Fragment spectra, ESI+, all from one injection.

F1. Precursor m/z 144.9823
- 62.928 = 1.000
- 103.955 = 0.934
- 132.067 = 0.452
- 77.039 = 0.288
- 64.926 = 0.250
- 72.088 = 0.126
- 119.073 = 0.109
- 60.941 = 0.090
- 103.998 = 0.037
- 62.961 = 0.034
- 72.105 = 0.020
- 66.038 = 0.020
Likely inorganic or metal-containing ion. Observed at 1171 s.

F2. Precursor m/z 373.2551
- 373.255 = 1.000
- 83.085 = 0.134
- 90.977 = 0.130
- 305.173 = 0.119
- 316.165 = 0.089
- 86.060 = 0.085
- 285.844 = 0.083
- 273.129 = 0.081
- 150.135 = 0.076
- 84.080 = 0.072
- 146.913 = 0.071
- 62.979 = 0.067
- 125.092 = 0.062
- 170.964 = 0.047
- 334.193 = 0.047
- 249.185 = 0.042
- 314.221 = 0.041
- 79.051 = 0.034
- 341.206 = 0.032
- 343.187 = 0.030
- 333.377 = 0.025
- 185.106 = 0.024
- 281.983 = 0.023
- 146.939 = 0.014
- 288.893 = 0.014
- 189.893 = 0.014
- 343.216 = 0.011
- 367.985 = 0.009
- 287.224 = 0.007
Fragments with one fitting formula: 86.060 C4H8NO+, 84.080 C5H10N+, 83.085 C6H11+. Observed at 1111 s.

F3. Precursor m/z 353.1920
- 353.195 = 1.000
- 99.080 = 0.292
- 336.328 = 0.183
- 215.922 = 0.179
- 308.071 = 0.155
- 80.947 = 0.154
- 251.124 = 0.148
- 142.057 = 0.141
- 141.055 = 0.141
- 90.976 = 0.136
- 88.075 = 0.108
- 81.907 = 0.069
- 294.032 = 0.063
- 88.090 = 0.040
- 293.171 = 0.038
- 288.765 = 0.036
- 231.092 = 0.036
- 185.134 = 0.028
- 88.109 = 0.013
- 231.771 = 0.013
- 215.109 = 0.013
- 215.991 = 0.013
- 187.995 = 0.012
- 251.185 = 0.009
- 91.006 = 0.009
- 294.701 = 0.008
Mass differences fit C2H4O2 to 293.171. Fragments with one fitting formula: 88.075 C4H10NO+. Observed at 1144 s.

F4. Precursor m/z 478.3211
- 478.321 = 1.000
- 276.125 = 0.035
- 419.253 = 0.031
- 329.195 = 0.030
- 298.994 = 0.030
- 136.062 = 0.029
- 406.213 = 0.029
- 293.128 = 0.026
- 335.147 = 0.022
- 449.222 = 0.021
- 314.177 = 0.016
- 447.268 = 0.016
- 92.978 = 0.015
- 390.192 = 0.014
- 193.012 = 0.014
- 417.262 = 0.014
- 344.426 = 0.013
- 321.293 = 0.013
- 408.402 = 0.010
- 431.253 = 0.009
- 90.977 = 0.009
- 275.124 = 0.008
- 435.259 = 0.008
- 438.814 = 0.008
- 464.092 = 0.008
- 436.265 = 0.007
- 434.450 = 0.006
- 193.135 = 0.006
Tentative composition C33H40N3+. A better scan would help confirm this. Observed at 1122 s.

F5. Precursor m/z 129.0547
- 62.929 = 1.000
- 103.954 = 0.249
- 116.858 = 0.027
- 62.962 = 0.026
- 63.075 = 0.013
Tentative composition C6H9O3+. Some main peaks are unassigned, so the spectrum may be mixed. Observed at 1160 s.

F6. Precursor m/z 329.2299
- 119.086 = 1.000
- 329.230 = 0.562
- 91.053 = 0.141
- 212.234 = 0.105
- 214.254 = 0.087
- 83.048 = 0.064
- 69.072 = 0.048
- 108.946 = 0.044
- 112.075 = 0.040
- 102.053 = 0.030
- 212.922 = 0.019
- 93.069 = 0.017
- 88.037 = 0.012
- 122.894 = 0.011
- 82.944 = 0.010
Fragments with one fitting formula: 119.086 C9H11+, 91.053 C7H7+. Observed at 1108 s.

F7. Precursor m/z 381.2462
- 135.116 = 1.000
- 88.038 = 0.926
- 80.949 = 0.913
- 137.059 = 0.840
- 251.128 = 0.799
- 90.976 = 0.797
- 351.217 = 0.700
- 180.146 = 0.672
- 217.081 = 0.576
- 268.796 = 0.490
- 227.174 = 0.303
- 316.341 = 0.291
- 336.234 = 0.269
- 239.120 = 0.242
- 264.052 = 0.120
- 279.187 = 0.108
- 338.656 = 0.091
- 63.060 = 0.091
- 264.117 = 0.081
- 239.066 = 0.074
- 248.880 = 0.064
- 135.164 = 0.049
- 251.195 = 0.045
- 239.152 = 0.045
Fragments with one fitting formula: 135.116 C10H15+, 88.038 C3H6NO2+. Observed at 1109 s.

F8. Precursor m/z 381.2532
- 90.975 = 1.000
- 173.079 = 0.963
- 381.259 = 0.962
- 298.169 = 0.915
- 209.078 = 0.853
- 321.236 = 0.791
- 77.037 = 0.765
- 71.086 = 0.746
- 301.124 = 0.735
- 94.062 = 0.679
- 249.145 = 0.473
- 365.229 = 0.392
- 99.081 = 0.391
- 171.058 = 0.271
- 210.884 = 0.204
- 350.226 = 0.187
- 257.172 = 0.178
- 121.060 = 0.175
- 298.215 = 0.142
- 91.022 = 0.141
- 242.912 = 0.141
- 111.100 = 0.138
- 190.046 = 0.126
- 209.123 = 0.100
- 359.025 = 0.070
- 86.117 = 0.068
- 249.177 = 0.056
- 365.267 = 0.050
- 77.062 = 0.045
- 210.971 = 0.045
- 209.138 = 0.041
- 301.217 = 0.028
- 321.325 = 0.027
Fragments with one fitting formula: 99.081 C6H11O+, 71.086 C5H11+. Observed at 1128 s.

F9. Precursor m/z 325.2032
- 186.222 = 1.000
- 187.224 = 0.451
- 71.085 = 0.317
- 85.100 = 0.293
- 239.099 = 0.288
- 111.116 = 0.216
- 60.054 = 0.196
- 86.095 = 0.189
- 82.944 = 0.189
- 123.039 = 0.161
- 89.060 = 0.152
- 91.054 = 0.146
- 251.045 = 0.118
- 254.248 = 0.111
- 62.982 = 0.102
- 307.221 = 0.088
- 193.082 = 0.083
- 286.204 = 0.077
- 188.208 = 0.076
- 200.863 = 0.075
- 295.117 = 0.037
Fragments with one fitting formula: 111.116 C8H15+, 91.054 C7H7+, 89.060 C4H9O2+, 71.085 C5H11+. Observed at 1124 s.

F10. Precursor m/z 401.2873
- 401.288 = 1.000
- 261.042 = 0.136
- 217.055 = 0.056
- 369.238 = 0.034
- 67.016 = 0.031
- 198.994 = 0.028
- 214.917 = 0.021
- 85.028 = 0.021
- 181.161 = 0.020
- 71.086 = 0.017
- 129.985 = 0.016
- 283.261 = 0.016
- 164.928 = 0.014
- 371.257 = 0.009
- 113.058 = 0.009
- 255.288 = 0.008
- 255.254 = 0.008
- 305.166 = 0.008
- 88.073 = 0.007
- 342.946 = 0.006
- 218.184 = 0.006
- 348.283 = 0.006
Tentative composition C20H42NaO6+. This ion alone may not settle the call. Observed at 1165 s.

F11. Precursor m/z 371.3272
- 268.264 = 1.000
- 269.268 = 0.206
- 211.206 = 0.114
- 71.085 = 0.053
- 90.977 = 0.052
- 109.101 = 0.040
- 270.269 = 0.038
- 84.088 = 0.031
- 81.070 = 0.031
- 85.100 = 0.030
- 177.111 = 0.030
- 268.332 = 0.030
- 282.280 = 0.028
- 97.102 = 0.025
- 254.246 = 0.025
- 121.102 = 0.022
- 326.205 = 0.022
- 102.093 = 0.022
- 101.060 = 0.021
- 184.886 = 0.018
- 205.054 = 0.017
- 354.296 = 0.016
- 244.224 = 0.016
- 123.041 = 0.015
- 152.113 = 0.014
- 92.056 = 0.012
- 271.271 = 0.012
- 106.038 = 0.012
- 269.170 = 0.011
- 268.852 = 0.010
Tentative composition C21H43N2O3+. A better scan would help confirm this. Observed at 1130 s.
Annotated peaks: 71.085 C5H11+; 109.101 C8H13+; 211.206 C14H27O+; 268.264 C17H34NO+

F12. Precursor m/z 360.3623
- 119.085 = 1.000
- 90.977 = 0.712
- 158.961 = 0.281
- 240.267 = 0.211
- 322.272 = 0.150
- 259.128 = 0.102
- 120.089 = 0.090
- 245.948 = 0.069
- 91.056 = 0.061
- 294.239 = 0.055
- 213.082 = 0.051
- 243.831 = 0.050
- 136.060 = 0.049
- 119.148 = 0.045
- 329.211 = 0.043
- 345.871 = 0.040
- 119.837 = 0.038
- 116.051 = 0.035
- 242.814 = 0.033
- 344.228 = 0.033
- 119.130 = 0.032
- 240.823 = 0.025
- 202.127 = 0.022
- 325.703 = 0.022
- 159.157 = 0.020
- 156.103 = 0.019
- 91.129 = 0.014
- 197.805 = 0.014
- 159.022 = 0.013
The ion is C25H46N+. Some main peaks are unassigned, so the spectrum may be mixed. Observed at 1152 s.

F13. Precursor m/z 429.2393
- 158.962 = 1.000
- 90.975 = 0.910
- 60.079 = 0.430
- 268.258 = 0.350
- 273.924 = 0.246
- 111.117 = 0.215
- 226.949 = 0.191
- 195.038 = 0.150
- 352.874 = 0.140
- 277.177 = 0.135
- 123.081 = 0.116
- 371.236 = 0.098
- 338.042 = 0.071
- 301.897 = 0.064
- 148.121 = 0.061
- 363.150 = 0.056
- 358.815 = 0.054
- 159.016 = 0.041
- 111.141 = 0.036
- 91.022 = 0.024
Fragments with one fitting formula: 123.081 C8H11O+, 111.117 C8H15+. Observed at 1117 s.

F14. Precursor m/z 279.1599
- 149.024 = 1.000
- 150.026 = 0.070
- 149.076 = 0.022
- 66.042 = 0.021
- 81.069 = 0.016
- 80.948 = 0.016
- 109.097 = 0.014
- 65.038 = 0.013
[M+H]+ of C16H22O4; a weak lead is Dibutyl phthalate, CCCCOC(=O)c1ccccc1C(=O)OCCCC or something close to it. Observed at 1160 s.
Annotated peaks: 149.024 C8H5O3+
Chance of each structure for C16H22O4 [M+H]+: Dibutyl phthalate, CCCCOC(=O)c1ccccc1C(=O)OCCCC, p=0.66; Diisobutyl phthalate, CC(C)COC(=O)c1ccccc1C(=O)OCC(C)C, p=0.08; other, p=0.26

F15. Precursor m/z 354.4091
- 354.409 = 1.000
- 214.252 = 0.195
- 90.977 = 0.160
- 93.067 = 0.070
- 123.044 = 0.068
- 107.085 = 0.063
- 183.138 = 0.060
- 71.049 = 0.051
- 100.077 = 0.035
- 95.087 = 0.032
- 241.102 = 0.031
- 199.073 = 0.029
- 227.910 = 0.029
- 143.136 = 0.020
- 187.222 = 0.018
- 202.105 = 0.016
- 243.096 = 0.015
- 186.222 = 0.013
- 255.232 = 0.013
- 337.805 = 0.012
The ion is C24H52N+. Observed at 1168 s.

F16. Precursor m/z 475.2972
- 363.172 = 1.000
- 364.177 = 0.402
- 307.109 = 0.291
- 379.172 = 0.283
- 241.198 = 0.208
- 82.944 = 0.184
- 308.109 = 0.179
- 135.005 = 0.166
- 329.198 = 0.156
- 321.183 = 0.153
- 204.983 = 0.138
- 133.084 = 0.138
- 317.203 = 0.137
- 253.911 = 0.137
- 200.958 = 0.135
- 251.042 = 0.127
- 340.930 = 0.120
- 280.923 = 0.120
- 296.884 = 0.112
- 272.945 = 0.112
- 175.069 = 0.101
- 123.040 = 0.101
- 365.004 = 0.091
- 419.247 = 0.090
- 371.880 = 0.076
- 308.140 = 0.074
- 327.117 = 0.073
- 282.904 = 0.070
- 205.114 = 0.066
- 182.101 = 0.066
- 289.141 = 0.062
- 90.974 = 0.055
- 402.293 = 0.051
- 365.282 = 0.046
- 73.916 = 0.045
Tentative composition C28H44O4P+. Some main peaks are unassigned, so the spectrum may be mixed. Observed at 1130 s.

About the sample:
Species: Homo sapiens
Acquired on: 6540 Q-TOF LC/MS
Preparation in this study: Intracellular metabolites extracted with cold acetonitrile/water and methanol:ACN:water; HSS T3 C18 reversed-phase UPLC, Agilent 6540 Q-TOF, positive mode, data-dependent MS/MS.
Material: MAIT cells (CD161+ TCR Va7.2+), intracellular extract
Time: 16 h
Treatment: IL-12/IL-18 cytokines
Project: Metabolomics Workbench ST001653 - GNPS Mucosal-Associated-Invariant-T (MAIT) cells stimulated with IL-12/IL-12, anti-CD3/CD28 or both for 16 hours
Tags: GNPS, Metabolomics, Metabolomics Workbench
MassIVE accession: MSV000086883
